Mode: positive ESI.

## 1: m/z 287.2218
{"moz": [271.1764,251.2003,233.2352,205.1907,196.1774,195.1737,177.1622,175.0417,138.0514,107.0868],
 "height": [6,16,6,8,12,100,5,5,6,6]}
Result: Tentative composition C16H31O4+. Retention 3.8 min.
Peak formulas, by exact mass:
- 107.0868 = C8H11+
- 177.1622 = C13H21+
- 195.1737 = C13H23O+ (C3H8O3 lost)
- 251.2003 = C16H27O2+ (2 H2O lost)

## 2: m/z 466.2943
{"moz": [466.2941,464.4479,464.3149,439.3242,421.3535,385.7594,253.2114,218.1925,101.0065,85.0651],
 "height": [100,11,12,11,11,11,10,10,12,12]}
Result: Ion formula C24H45KNO5+; adduct and structure open. This ion alone may not settle the call. Retention 8.9 min.

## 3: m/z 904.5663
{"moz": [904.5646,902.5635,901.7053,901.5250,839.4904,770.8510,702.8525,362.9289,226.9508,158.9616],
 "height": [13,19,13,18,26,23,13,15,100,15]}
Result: Tentative composition C55H75N4O7+. What was isolated is the M+1 isotope of that ion. Retention 11.7 min.

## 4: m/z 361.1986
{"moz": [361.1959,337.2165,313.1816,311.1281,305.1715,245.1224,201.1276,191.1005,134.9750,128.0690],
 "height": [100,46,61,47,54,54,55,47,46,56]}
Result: Tentative composition C19H30NaO5+. This ion alone may not settle the call. Some main peaks are unassigned, so the spectrum may be mixed. Retention 3.5 min.

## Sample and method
Source: Cyanobacteria
Acquired on: maXis
Preparation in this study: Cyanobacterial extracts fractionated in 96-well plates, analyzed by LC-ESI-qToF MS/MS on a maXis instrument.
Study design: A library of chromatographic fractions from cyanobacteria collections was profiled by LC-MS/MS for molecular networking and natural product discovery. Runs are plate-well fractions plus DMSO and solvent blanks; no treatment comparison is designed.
Method: LC-ESI-qToF MS/MS, maXis
Title: Cyanobacteria
